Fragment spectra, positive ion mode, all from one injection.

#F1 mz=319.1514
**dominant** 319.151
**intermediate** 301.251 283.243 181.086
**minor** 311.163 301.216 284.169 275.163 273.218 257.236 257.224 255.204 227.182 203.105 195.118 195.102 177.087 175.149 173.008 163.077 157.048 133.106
The ion is C16H24NaO5+. This ion alone may not settle the call. RT = 18.4 min

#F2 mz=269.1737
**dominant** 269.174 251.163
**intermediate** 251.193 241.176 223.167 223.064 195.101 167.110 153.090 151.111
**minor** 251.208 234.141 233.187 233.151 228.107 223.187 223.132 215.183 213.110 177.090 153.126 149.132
Ion C15H25O4+, likely [M+H]+ of C15H24O4; structure open. RT = 18.5 min.
Peaks: 269.174 = precursor; 251.163 = C15H23O3+ (H2O lost); 223.132 = C13H19O3+ (C2H6O lost); 213.110 = C11H17O4+ (C4H8 lost); 195.101 = C11H15O3+ (C4H10O lost); 153.126 = C10H17O+; 153.090 = C9H13O2+; 151.111 = C10H15O+; 149.132 = C11H17+

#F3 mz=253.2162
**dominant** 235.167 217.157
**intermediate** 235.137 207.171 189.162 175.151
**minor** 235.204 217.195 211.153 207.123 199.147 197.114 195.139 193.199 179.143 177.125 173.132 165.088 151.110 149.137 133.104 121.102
Tentative composition C16H29O2+. Much of the strong signal is not assigned to this ion. RT = 18.4 min

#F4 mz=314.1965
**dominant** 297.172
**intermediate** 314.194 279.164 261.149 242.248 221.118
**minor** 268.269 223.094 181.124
Ion C16H28NO5+, likely [M+NH4]+ of C16H24O5; structure open. RT = 18.4 min.
Peaks: 314.194 = precursor; 297.172 = C16H25O5+ (NH3 lost); 261.149 = C16H21O3+ (2 H2O + NH3 lost); 221.118 = C13H17O3+ (C3H11NO2 lost); 181.124 = C11H17O2+

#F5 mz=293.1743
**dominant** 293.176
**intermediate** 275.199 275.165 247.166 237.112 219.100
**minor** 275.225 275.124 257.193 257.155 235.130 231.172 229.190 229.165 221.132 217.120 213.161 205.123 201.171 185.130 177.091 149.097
Ion C17H25O4+, likely [M+H]+ of C17H24O4; structure open. RT = 18.4 min.
Peaks: 293.176 = precursor; 275.165 = C17H23O3+ (H2O lost); 257.155 = C17H21O2+ (2 H2O lost); 237.112 = C13H17O4+ (C4H8 lost); 221.132 = C17H17+ (H8O4 lost); 219.100 = C13H15O3+ (C4H10O lost); 217.120 = C14H17O2+ (C3H8O2 lost); 205.123 = C13H17O2+ (C4H8O2 lost); 177.091 = C11H13O2+; 149.097 = C10H13O+

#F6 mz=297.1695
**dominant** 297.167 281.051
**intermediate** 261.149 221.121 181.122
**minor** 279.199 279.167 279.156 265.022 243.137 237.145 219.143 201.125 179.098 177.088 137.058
Likely siloxane background ion. RT = 18.4 min

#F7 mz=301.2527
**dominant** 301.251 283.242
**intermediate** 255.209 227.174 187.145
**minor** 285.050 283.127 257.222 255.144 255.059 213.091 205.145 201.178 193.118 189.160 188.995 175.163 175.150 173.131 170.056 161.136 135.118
Ion C21H33O+, likely [M+H]+ of C21H32O; structure open. RT = 18.4 min.
Peaks: 301.251 = precursor; 283.242 = C21H31+ (H2O lost); 255.209 = C19H27+ (C2H6O lost); 135.118 = C10H15+
Possible structures (probability): 5alpha-Pregn-2-en-20-one, CC(=O)C1CCC2C3CCC4CC=CCC4(C)C3CCC12C as [M+H]+ (14%); CC1(C)CCCC2(C)C1=CCC1C3CCC(=O)C3(C)CCC12 as [M+H]+ (10%); 3alpha-hydroxy-5alpha-pregnan-20-one, CC(=O)C1CCC2C3CCC4CC(O)CCC4(C)C3CCC12C as [M+H-H2O]+ (6%); C=CC1CCC2(C)C(CCC3C4CCC(=O)C4(C)CCC32)C1 as [M+H]+ (in silico) (3%); not listed (67%)

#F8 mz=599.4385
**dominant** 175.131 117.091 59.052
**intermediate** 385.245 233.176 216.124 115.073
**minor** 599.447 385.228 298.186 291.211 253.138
The ion is C30H63O11+. A better scan would help confirm this. RT = 18.5 min

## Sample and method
Sample origin: Aspergillus sydowii
Instrument: TripleTOF 5600
Preparation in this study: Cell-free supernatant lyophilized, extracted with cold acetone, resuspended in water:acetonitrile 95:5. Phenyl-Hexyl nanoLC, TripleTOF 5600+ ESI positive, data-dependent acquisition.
This injection: strain: EXF-12860; time: 4 days; material: culture supernatant; method: TripleTOF 5600+ positive, Phenyl-Hexyl nanoLC; treatment: 1 M NaCl (optimal)
Title: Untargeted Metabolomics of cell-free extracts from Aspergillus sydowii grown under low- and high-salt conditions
Tags: untargeted metabolomics, exometabolome, aspergillus
Accession: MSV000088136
